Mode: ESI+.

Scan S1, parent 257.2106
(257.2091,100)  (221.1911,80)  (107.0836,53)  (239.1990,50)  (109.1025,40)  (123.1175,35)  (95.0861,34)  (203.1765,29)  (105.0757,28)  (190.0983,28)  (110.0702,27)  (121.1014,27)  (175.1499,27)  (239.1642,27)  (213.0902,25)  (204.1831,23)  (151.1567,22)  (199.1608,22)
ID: Composition C15H29O3+; not identified further. tR 6.0 min.

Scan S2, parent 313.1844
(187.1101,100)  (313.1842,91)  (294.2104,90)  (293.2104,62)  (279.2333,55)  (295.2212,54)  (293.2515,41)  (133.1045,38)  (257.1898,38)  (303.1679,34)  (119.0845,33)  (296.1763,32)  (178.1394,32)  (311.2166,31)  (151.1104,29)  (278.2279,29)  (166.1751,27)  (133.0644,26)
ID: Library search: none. No confident formula. tR 6.1 min.

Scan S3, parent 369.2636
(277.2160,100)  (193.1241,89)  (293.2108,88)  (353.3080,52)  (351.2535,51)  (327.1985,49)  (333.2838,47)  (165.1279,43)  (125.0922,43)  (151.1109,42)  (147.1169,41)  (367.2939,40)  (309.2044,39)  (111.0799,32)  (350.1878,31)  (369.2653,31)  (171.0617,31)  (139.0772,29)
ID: Composition C21H37O5+; not identified further. tR 6.1 min.

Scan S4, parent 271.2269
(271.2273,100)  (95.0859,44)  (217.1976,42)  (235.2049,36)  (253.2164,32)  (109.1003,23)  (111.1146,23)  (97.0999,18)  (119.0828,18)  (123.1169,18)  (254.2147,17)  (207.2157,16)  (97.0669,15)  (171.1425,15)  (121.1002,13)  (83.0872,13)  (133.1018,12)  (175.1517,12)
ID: Composition C16H31O3+; not identified further. tR 6.1 min.

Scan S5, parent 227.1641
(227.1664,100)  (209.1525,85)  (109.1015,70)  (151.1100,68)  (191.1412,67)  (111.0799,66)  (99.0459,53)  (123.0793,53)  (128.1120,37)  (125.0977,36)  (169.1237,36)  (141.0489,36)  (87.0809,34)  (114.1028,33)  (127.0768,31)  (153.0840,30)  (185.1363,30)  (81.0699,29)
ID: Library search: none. No confident formula. Precursor loses H2O to 209.1525. Low-mass fragments fit 109.1015 C8H13+, 87.0809 C5H11O+, 81.0699 C6H9+. tR 6.3 min.

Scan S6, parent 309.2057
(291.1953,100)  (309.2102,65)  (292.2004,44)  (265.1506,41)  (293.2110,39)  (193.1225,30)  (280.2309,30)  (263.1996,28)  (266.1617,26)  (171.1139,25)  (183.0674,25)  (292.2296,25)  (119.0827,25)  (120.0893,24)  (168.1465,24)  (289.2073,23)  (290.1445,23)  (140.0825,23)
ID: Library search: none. No confident formula. Precursor loses H2O to 291.1953, CH2O2 to 263.1996. tR 6.3 min.

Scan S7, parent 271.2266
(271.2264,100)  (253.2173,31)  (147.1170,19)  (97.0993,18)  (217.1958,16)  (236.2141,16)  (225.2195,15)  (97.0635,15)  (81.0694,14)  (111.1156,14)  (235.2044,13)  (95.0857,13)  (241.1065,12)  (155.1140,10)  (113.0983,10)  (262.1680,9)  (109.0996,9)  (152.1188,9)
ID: Composition C16H31O3+; not identified further. tR 6.3 min.

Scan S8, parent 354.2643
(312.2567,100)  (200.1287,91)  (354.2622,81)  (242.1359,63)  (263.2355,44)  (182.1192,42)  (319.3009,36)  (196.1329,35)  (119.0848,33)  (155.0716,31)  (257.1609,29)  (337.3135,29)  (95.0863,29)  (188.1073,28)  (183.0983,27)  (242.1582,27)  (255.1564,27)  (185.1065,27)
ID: Composition C20H36NO4+; not identified further. A better scan would help confirm this. tR 6.3 min.

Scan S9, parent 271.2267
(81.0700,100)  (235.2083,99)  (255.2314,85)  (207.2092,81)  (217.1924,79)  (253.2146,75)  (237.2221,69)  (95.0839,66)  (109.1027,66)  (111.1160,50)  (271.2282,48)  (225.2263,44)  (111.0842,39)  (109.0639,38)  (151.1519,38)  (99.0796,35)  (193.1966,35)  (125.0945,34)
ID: Likely formula C16H30O3 ([M+H]+, ion C16H31O3+). tR 6.5 min.

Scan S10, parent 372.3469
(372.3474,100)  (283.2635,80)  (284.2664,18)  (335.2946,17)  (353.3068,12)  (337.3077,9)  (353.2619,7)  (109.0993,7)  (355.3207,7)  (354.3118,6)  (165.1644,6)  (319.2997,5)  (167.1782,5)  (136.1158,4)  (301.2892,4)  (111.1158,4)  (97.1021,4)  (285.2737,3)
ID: Ion formula probably C22H46NO3+. tR 6.5 min.
Annotated peaks: 97.1021 C7H13+; 111.1158 C8H15+; 165.1644 C12H21+; 283.2635 C18H35O2+ loss of C4H11NO; 301.2892 C22H37+ loss of H9NO3; 319.2997 C22H39O+ loss of 2 H2O + NH3; 337.3077 C22H41O2+ loss of H2O + NH3; 355.3207 C22H43O3+ loss of NH3; 372.3474 precursor
Ranked candidates for C22H42O3 [M+NH4]+: 18-[(2R,3S)-3-ethyloxiran-2-yl]octadecanoic acid, CCC1OC1CCCCCCCCCCCCCCCCCC(=O)O, p=0.10; 3-hexyl-4-[(2R)-2-hydroxytridecyl]oxetan-2-one, CCCCCCCCCCCC(O)CC1OC(=O)C1CCCCCC, p=0.05; 3-hexyl-4-hydroxy-6-undecyloxan-2-one, CCCCCCCCCCCC1CC(O)C(CCCCCC)C(=O)O1, p=0.04; not listed, p=0.81

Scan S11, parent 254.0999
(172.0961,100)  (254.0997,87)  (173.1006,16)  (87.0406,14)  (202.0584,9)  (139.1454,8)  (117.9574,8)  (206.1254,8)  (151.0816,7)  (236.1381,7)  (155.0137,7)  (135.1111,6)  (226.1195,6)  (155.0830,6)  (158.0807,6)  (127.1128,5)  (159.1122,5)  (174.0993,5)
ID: Ion formula probably C10H17NNaO5+. tR 8.7 min.
Annotated peaks: 127.1128 C8H15O+; 158.0807 C7H12NO3+ loss of C3H5NaO2; 172.0961 C8H14NO3+ loss of C2H3NaO2; 254.0997 precursor
Ranked candidates for C10H17NO5 [M+Na]+: 2-[acetyl(2-acetyloxyethyl)amino]ethyl acetate, CC(=O)OCCN(CCOC(C)=O)C(C)=O, p=0.38; not listed, p=0.62

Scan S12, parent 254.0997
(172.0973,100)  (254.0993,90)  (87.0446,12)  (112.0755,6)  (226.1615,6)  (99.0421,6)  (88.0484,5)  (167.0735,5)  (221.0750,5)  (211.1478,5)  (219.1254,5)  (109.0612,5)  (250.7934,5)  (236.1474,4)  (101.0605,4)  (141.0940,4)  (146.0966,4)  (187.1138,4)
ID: Likely formula C10H17NO5 ([M+Na]+, ion C10H17NNaO5+). A better scan would help confirm this. tR 8.8 min.
Annotated peaks: 87.0446 C4H7O2+; 99.0421 C3H8NaO2+; 101.0605 C5H9O2+; 112.0755 C6H10NO+; 172.0973 C8H14NO3+ loss of C2H3NaO2; 254.0993 precursor
Ranked candidates for C10H17NO5 [M+Na]+: 2-[acetyl(2-acetyloxyethyl)amino]ethyl acetate, CC(=O)OCCN(CCOC(C)=O)C(C)=O, p=0.33; not listed, p=0.67

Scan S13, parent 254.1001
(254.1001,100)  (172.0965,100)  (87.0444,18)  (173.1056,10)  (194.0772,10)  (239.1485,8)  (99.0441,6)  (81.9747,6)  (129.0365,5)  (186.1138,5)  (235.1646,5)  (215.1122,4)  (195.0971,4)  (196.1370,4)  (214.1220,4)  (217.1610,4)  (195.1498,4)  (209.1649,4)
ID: Likely formula C10H17NO5 ([M+Na]+, ion C10H17NNaO5+). A better scan would help confirm this. tR 8.8 min.
Annotated peaks: 87.0444 C4H7O2+; 99.0441 C5H7O2+; 172.0965 C8H14NO3+ loss of C2H3NaO2; 186.1138 C9H16NO3+ loss of CHNaO2; 254.1001 precursor
Ranked candidates for C10H17NO5 [M+Na]+: 2-[acetyl(2-acetyloxyethyl)amino]ethyl acetate, CC(=O)OCCN(CCOC(C)=O)C(C)=O, p=0.33; not listed, p=0.67

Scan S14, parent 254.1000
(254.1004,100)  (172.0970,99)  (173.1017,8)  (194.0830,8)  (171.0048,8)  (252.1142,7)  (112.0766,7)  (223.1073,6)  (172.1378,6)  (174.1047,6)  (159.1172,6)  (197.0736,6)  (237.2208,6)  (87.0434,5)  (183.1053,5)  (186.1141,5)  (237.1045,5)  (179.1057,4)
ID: [M+Na]+ of C10H17NO5; best candidate, uncertain: 2-[acetyl(2-acetyloxyethyl)amino]ethyl acetate, CC(=O)OCCN(CCOC(C)=O)C(C)=O. A better scan would help confirm this. tR 8.8 min.
Annotated peaks: 87.0434 C4H7O2+; 112.0766 C6H10NO+; 172.0970 C8H14NO3+ loss of C2H3NaO2; 254.1004 precursor
Ranked candidates for C10H17NO5 [M+Na]+: 2-[acetyl(2-acetyloxyethyl)amino]ethyl acetate, CC(=O)OCCN(CCOC(C)=O)C(C)=O, p=0.51; not listed, p=0.49

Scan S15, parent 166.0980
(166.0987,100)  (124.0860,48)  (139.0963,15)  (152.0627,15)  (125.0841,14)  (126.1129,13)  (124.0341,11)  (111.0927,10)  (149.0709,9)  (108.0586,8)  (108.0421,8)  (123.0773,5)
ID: Likely formula C8H11N3O ([M+H]+, ion C8H12N3O+). A better scan would help confirm this. tR 9.3 min.
Annotated peaks: 111.0927 C6H11N2+ loss of C2HNO; 124.0860 C6H10N3+ loss of C2H2O; 149.0709 C8H9N2O+ loss of NH3; 166.0987 precursor
Ranked candidates for C8H11N3O [M+H]+: N-(4,6-dimethylpyrimidin-2-yl)acetamide, CC(=O)Nc1nc(C)cc(C)n1, p=0.28; N-(2,4-diaminophenyl)acetamide, CC(=O)Nc1ccc(N)cc1N, p=0.04; not listed, p=0.68

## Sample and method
Source: Homo sapiens
Mass spectrometer: maXis
Material: house floor surface swab
Data set: Amazon urbanization skin and environmental samples
